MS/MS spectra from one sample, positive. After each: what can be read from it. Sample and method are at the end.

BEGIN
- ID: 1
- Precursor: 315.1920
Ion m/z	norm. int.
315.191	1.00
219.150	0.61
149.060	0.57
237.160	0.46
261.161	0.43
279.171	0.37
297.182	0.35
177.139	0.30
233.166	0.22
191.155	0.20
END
Likely formula C15H26N2O5 ([M+H]+, ion C15H27N2O5+). This scan alone may not settle the call. Elutes at 2.2 min.
Annotated peaks: 149.060 = C9H9O2+; 177.139 = C11H17N2+; 191.155 = C12H19N2+; 219.150 = C13H19N2O+ (loss of C2H8O4); 233.166 = C14H21N2O+ (loss of CH6O4); 237.160 = C13H21N2O2+ (loss of C2H6O3); 261.161 = C15H21N2O2+ (loss of 3 H2O); 279.171 = C15H23N2O3+ (loss of 2 H2O); 297.182 = C15H25N2O4+ (loss of H2O); 315.191 = C15H27N2O5+ (precursor)

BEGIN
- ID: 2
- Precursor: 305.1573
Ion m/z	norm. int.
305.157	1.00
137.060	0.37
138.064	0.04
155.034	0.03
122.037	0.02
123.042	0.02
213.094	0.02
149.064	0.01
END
Likely Hexaethylene glycol, OCCOCCOCCOCCOCCOCCO (C12H26O7, [M+Na]+). Another ion of the same compound would help confirm this. Elutes at 2.3 min.
Annotated peaks: 137.060 = C8H9O2+; 305.157 = C12H26NaO7+ (precursor)

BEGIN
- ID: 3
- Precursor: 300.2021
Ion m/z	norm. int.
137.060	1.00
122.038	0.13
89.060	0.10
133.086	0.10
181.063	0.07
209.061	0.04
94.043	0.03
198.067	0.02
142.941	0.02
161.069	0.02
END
Likely Hexaethylene glycol, OCCOCCOCCOCCOCCOCCO (C12H26O7, [M+NH4]+). Likely class: Organooxygen compounds. Elutes at 2.3 min.
Annotated peaks: 89.060 = C4H9O2+ (piece *CCOCCO); 133.086 = C6H13O3+ (piece *CCOCCOCCO); 137.060 = C8H9O2+
Ranked candidates for C12H26O7 [M+NH4]+: 84% Hexaethylene glycol, OCCOCCOCCOCCOCCOCCO; 16% not listed

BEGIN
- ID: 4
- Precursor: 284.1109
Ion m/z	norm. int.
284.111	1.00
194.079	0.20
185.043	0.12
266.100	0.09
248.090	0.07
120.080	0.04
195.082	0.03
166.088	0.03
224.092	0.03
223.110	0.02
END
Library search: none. Candidate ion formulas, none certain: C11H19NNaO6+ (80% of fragment height). Neutral losses: H2O to 266.100, 2 H2O to 248.090, C2H4O2 to 224.092. Elutes at 0.5 min.

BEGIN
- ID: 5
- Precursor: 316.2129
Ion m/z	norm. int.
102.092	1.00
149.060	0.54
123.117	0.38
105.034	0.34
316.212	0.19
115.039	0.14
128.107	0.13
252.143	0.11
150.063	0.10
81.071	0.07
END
Likely formula C16H29NO5 ([M+H]+, ion C16H30NO5+). Likely class: Fatty Acyls. Elutes at 2.5 min.
Annotated peaks: 81.071 = C6H9+; 102.092 = C5H12NO+; 105.034 = C7H5O+; 115.039 = C5H7O3+; 123.117 = C9H15+; 128.107 = C7H14NO+; 149.060 = C9H9O2+; 316.212 = C16H30NO5+ (precursor)
Ranked candidates for C16H29NO5 [M+H]+: 21% COC(=O)CCC(=O)OCCN1C(C)(C)CC(O)CC1(C)C; 6% COC(=O)CCC(=O)OC1CC(C)(C)N(CCO)C(C)(C)C1 (in silico); 73% not listed

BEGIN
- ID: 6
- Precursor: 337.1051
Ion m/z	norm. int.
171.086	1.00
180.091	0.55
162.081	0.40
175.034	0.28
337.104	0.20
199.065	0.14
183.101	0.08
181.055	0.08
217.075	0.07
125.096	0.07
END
Best ion formula, uncertain: C18H18NaO5+. Another ion of the same compound would help confirm this. Some main peaks are unassigned, so the spectrum may be mixed. Elutes at 1.1 min.

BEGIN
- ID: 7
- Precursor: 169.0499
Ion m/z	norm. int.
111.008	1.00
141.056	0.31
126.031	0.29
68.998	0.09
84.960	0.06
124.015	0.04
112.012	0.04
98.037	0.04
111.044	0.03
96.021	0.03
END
Tentatively 2,6-Dimethoxyquinone, COC1=CC(=O)C=C(OC)C1=O (C8H8O4, [M+H]+). Likely class: Organooxygen compounds. Elutes at 2.0 min.
Annotated peaks: 68.998 = C3HO2+; 111.008 = C5H3O3+ (loss of C3H6O); 141.056 = C7H9O3+ (loss of CO)
Ranked candidates for C8H8O4 [M+H]+: 60% 2,6-Dimethoxyquinone, COC1=CC(=O)C=C(OC)C1=O; 14% 2,5-Dimethoxy-1,4-benzoquinone, COC1=CC(=O)C(OC)=CC1=O; 5% 4,5-dimethoxycyclohexa-3,5-diene-1,2-dione, COC1=CC(=O)C(=O)C=C1OC; 4% 3,5-dimethoxycyclohexa-3,5-diene-1,2-dione, COC1=CC(=O)C(=O)C(OC)=C1; 17% not listed

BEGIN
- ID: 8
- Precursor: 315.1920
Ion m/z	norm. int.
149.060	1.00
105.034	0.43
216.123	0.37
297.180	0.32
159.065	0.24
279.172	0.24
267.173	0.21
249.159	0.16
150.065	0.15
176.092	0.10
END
Best ion formula, uncertain: C15H27N2O5+. This spectrum alone may not be enough to confirm it. Elutes at 1.7 min.
Annotated peaks: 105.034 = C7H5O+; 149.060 = C9H9O2+; 159.065 = C7H11O4+; 176.092 = C7H14NO4+; 216.123 = C10H18NO4+ (loss of C5H9NO); 249.159 = C14H21N2O2+ (loss of CH6O3); 267.173 = C14H23N2O3+ (loss of CH4O2); 279.172 = C15H23N2O3+ (loss of 2 H2O); 297.180 = C15H25N2O4+ (loss of H2O)

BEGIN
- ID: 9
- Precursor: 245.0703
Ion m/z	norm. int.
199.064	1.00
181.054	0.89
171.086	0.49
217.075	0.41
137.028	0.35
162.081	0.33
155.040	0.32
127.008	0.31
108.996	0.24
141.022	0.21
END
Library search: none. No confident formula. Neutral losses: CO to 217.075, CH2O2 to 199.064, CH2O2 + H2O to 181.054. Elutes at 1.1 min.

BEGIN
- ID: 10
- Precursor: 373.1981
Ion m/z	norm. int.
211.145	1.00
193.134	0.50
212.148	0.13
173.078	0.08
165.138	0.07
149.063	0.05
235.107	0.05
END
Best ion formula, uncertain: C17H29N2O7+. Elutes at 1.8 min.
Annotated peaks: 165.138 = C10H17N2+; 193.134 = C11H17N2O+; 211.145 = C11H19N2O2+

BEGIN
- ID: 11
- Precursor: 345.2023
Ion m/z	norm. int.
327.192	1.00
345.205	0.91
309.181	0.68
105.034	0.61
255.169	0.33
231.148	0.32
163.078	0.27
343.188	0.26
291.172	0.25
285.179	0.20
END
Best ion formula, uncertain: C16H29N2O6+. Elutes at 0.5 min.
Annotated peaks: 105.034 = C7H5O+; 163.078 = C10H11O2+; 231.148 = C14H19N2O+; 255.169 = C13H23N2O3+ (loss of C3H6O3); 285.179 = C14H25N2O4+ (loss of C2H4O2); 291.172 = C16H23N2O3+ (loss of 3 H2O); 309.181 = C16H25N2O4+ (loss of 2 H2O); 327.192 = C16H27N2O5+ (loss of H2O); 345.205 = C16H29N2O6+ (precursor)

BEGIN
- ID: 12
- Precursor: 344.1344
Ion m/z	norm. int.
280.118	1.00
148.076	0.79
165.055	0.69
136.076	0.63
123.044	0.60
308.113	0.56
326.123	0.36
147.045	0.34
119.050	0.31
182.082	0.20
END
[M+H]+ of C15H21NO8; probably N-Fructosyl tyrosine, O=C(O)C(Cc1ccc(O)cc1)NCC1(O)OC(CO)C(O)C1O or a near isomer. Likely class: Carboxylic acids and derivatives. Elutes at 0.3 min.
Annotated peaks: 119.050 = C8H7O+; 123.044 = C7H7O2+; 136.076 = C8H10NO+; 147.045 = C9H7O2+; 148.076 = C9H10NO+; 165.055 = C9H9O3+; 182.082 = C9H12NO3+; 280.118 = C14H18NO5+ (loss of CH2O2 + H2O); 308.113 = C15H18NO6+ (loss of 2 H2O); 326.123 = C15H20NO7+ (loss of H2O)
Ranked candidates for C15H21NO8 [M+H]+: 16% N-(1-deoxy-fructopyranos-1-yl)-tyrosine betaine, O=C(O)C(Cc1ccc(O)cc1)NCC1(O)OCC(O)C(O)C1O; 16% N-Fructosyl tyrosine, O=C(O)C(Cc1ccc(O)cc1)NCC1(O)OC(CO)C(O)C1O; 4% O=C(O)C(Cc1ccc(O)cc1)NCC(=O)C(O)C(O)C(O)CO; 64% not listed

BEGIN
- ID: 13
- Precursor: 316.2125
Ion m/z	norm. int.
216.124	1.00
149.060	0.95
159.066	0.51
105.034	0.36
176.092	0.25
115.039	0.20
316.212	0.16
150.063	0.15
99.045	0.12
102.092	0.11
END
Tentatively COC(=O)CCC(=O)OCCN1C(C)(C)CC(O)CC1(C)C or a related isomer (C16H29NO5, [M+H]+). Elutes at 1.8 min.
Annotated peaks: 99.045 = C5H7O2+; 102.092 = C5H12NO+; 105.034 = C7H5O+; 115.039 = C5H7O3+; 149.060 = C9H9O2+; 159.066 = C7H11O4+; 176.092 = C7H14NO4+; 216.124 = C10H18NO4+; 316.212 = C16H30NO5+ (precursor)
Ranked candidates for C16H29NO5 [M+H]+: 41% COC(=O)CCC(=O)OCCN1C(C)(C)CC(O)CC1(C)C; 7% C=C(CC(=O)OC)OOCCN1C(C)(C)CC(O)CC1(C)C; 5% COC(=O)CCC(=O)OCCN1C(C)(C)CCC(O)C1(C)C; 47% not listed

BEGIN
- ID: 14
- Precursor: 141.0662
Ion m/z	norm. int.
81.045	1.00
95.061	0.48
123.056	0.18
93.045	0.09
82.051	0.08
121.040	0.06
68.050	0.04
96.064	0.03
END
Likely imidazole propionate, O=C(O)CCc1c[nH]cn1 (C6H8N2O2, [M+H]+). Likely class: Azoles. Elutes at 0.3 min.
Annotated peaks: 81.045 = C4H5N2+ (piece *Cc1c[nH]cn1); 93.045 = C5H5N2+ (loss of CH4O2); 95.061 = C5H7N2+ (loss of CH2O2); 123.056 = C6H7N2O+ (loss of H2O)
Ranked candidates for C6H8N2O2 [M+H]+: 71% imidazole propionate, O=C(O)CCc1c[nH]cn1; 29% not listed

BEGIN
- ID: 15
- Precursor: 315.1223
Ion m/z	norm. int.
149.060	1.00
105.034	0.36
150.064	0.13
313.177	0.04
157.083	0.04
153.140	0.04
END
Likely Diethylene glycol dibenzoate, O=C(OCCOCCOC(=O)c1ccccc1)c1ccccc1 (C18H18O5, [M+H]+). This scan alone may not settle the call. Elutes at 1.5 min.
Annotated peaks: 105.034 = C7H5O+ benzoyl; 149.060 = C9H9O2+ (piece *CCOC(=O)c1ccccc1)
Ranked candidates for C18H18O5 [M+H]+: 86% Diethylene glycol dibenzoate, O=C(OCCOCCOC(=O)c1ccccc1)c1ccccc1; 14% not listed

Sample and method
Source: Homo sapiens
Instrument: maXis
Preparation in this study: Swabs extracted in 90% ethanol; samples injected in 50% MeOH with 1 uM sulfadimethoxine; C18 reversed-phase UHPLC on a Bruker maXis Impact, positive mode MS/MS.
Material: rectal swab
Clinical group: pregnant
Treatment: after probiotic supplement
Method: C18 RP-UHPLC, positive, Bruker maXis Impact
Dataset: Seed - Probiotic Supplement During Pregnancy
